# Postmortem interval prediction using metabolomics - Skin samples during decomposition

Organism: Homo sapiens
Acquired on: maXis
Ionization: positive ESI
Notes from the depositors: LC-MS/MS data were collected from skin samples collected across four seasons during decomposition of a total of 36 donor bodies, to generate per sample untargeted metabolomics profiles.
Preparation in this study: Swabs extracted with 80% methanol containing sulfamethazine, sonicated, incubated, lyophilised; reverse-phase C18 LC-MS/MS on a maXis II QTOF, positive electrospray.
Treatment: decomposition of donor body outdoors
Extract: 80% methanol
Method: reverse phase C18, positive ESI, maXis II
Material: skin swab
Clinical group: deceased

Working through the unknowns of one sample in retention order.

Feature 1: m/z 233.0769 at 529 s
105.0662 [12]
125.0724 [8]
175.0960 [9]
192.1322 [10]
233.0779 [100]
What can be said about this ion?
Best ion formula, uncertain: C11H14NaO4+. This ion alone may not settle the call.

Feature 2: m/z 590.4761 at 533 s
99.0818 [2] [C6H11O+]
162.1209 [3]
174.1268 [3] [C12H16N+]
180.1312 [2]
190.1203 [2]
192.1355 [30]
193.1383 [3]
208.1310 [5]
209.1184 [2] [C12H17O3+]
210.1470 [16] [C12H20NO2+]
213.1517 [2]
220.1304 [2]
222.1480 [2] [C13H20NO2+]
237.1391 [2]
277.2082 [2]
280.2300 [2] [C17H30NO2+]
290.1619 [3]
290.2097 [24] [C18H28NO2+]
291.2162 [5] [C15H31O5+]
293.2499 [2] [C19H33O2+]
307.1992 [3]
308.1816 [5]
308.2201 [19] [C18H30NO3+]
309.1921 [2]
309.2219 [8]
326.2312 [13] [C18H32NO4+]
337.2641 [3]
590.4755 [100] [C36H64NO5+ precursor]
What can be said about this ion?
Best ion formula, uncertain: C36H64NO5+.

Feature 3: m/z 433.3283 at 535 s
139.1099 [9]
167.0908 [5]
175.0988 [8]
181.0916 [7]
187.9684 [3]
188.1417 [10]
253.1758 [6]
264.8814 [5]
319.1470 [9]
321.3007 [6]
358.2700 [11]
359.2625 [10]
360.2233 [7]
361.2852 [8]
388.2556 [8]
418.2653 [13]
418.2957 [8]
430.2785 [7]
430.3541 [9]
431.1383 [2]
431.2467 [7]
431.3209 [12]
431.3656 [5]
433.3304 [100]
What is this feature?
Best ion formula, uncertain: C27H45O4+. A better scan would help confirm this.

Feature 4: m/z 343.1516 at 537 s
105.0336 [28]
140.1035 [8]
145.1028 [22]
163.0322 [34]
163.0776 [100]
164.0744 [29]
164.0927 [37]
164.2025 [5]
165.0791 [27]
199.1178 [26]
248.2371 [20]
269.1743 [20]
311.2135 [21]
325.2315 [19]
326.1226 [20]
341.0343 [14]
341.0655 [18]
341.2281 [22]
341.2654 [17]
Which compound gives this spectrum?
Best ion formula, uncertain: C20H23O5+. Some main peaks are unassigned, so the spectrum may be mixed.

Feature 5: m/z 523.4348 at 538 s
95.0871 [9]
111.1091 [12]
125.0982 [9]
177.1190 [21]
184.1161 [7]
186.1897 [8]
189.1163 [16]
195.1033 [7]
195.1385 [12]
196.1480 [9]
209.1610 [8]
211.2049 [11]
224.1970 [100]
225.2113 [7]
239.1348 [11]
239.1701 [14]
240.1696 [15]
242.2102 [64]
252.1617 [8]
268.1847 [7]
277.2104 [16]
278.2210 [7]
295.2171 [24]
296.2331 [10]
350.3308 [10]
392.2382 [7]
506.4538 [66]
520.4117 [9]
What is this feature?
Best ion formula, uncertain: C32H59O5+. A better scan would help confirm this. Some main peaks are unassigned, so the spectrum may be mixed.

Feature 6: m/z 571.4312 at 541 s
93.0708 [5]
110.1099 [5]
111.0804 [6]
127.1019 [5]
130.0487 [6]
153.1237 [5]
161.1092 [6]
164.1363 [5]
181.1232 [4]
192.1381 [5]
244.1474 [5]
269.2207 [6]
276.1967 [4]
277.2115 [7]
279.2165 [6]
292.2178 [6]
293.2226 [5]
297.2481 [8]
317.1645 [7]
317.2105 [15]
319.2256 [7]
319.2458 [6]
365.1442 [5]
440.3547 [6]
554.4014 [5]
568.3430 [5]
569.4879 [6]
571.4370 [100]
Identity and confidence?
Candidate ion formulas, none certain: C31H59N2O7+ 0.84. If C31H59N2O7+: fragments: 554.4014 C31H56NO7+, 440.3547 C29H46NO2+, 319.2458 C17H35O5+, 319.2256 C15H31N2O5+, 317.2105 C15H29N2O5+, 293.2226 C17H29N2O2+, 279.2165 C14H31O5+, 277.2115 C13H29N2O4+, 276.1967 C17H26NO2+, 269.2207 C15H29N2O2+, 192.1381 C12H18NO+, 181.1232 C11H17O2+, 161.1092 C10H13N2+, 130.0487 C5H8NO3+, 111.0804 C7H11O+, 93.0708 C7H9+. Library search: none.

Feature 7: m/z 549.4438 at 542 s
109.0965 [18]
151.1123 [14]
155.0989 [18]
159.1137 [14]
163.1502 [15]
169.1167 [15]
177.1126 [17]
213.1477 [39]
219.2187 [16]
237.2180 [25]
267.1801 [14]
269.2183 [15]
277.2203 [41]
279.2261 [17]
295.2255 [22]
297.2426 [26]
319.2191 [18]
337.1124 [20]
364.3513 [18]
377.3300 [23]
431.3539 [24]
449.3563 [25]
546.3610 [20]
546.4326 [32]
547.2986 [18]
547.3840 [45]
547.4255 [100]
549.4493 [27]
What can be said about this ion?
Best ion formula, uncertain: C32H62NaO5+. This ion alone may not settle the call. Some main peaks are unassigned, so the spectrum may be mixed.

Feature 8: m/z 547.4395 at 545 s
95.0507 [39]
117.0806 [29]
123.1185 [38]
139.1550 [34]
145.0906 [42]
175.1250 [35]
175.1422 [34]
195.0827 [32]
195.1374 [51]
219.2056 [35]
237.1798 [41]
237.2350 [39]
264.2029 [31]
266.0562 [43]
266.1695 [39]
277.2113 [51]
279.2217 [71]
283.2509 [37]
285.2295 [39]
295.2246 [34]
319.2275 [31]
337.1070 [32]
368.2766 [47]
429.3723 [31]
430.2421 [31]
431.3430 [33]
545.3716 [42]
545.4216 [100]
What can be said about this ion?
Low-mass fragments fit 123.1185 C9H15+, 95.0507 C6H7O+. No confident formula. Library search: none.

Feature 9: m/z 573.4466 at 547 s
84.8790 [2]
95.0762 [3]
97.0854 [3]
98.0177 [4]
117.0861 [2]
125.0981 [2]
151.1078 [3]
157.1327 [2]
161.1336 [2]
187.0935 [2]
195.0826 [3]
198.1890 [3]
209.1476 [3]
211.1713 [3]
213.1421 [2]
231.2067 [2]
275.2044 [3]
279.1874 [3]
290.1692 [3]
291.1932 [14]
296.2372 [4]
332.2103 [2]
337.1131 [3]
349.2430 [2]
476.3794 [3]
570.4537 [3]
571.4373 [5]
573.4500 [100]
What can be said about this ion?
Best ion formula, uncertain: C34H62NaO5+. This ion alone may not settle the call.

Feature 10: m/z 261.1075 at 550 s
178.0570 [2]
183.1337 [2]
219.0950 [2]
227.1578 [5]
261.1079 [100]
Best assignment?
Best ion formula, uncertain: C13H18NaO4+. This ion alone may not settle the call.

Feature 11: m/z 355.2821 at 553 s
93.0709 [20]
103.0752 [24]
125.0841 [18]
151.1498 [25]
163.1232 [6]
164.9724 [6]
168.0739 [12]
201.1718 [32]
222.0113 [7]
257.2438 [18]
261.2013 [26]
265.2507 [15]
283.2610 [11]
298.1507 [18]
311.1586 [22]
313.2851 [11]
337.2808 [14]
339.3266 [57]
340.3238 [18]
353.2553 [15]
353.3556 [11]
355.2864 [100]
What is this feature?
Best ion formula, uncertain: C21H39O4+. A better scan would help confirm this.

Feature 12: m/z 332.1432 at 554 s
130.0163 [12]
149.0110 [13]
149.0598 [100] [C9H9O2+ (loss of C7H14NNaO3)]
150.0640 [45]
191.1055 [10]
270.2632 [13]
313.1904 [18]
315.1024 [12]
330.1592 [10]
330.3450 [9]
Identity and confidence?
Best ion formula, uncertain: C16H23NNaO5+. This ion alone may not settle the call.

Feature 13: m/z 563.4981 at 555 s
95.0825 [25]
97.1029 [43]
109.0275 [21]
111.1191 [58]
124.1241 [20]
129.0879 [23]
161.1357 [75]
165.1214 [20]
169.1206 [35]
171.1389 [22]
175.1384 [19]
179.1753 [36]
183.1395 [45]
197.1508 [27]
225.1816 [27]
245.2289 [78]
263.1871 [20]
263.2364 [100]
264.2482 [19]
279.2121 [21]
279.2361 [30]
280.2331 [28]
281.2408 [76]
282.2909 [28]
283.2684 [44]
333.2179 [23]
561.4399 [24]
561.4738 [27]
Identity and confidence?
Best ion formula, uncertain: C36H67O4+. A better scan would help confirm this. Some main peaks are unassigned, so the spectrum may be mixed.

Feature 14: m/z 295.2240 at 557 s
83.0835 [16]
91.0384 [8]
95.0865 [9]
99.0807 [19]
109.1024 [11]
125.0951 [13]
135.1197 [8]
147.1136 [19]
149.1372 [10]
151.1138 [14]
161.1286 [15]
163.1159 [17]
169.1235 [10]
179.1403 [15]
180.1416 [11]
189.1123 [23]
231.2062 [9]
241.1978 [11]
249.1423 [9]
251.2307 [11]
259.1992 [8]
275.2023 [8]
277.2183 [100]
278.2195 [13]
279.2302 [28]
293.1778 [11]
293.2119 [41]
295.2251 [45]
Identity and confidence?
Best ion formula, uncertain: C18H31O3+.

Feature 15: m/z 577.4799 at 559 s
99.0814 [34] [C6H11O+]
151.1128 [22] [C10H15O+]
152.1035 [9]
161.1303 [28]
178.1213 [11]
179.1447 [48] [C12H19O+]
189.1142 [34] [C9H17O4+]
190.1203 [12]
195.1394 [38] [C12H19O2+]
213.1476 [19] [C12H21O3+]
231.2114 [10] [C17H27+]
259.2021 [10]
265.2487 [48]
266.2481 [16]
277.2113 [100]
278.2300 [12]
279.2296 [19] [C18H31O2+]
295.2237 [59] [C18H31O3+]
296.2448 [11]
297.2502 [32]
307.2662 [10] [C20H35O2+]
337.1124 [15]
381.3333 [11] [C24H45O3+ (loss of C12H20O2)]
461.4013 [10] [C30H53O3+ (loss of C6H12O2)]
574.4418 [19]
575.4636 [20]
575.4935 [14]
577.4802 [14] [C36H65O5+ precursor]
Identity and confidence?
Best ion formula, uncertain: C36H65O5+.

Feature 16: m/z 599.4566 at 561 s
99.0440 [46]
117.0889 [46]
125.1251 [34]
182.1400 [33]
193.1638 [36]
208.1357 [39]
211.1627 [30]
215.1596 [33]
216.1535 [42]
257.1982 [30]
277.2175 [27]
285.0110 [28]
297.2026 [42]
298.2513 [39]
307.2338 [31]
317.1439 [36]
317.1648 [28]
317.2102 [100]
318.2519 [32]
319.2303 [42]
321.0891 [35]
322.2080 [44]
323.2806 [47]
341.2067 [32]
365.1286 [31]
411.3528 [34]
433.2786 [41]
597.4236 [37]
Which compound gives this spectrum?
Best ion formula, uncertain: C36H64NaO5+. This ion alone may not settle the call.

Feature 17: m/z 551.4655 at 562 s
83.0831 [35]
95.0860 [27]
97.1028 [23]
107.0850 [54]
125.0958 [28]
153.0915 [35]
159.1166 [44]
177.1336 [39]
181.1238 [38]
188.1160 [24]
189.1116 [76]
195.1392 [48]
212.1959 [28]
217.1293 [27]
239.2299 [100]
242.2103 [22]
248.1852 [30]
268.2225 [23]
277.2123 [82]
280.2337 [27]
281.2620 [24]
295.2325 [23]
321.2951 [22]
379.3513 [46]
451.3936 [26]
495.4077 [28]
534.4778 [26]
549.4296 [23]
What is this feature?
Composition C34H63O5+; not identified further. A better scan would help confirm this. Some main peaks are unassigned, so the spectrum may be mixed.

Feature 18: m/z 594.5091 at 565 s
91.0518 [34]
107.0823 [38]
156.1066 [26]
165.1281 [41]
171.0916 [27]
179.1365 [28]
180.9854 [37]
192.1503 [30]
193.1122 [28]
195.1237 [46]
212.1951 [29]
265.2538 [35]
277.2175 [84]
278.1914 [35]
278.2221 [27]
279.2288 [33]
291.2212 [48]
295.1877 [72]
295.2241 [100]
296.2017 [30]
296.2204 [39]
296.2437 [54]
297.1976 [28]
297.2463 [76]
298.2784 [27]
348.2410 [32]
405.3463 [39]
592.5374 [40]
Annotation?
Best ion formula, uncertain: C36H68NO5+.

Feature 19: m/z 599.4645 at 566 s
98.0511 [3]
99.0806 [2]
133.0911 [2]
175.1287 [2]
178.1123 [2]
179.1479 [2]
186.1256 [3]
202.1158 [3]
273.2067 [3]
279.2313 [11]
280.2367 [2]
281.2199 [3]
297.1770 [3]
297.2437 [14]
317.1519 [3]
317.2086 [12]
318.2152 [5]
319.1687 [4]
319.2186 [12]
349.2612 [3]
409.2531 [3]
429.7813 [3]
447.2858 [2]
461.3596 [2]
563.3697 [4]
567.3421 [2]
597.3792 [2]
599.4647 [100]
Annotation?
Best ion formula, uncertain: C38H63O5+. A better scan would help confirm this.
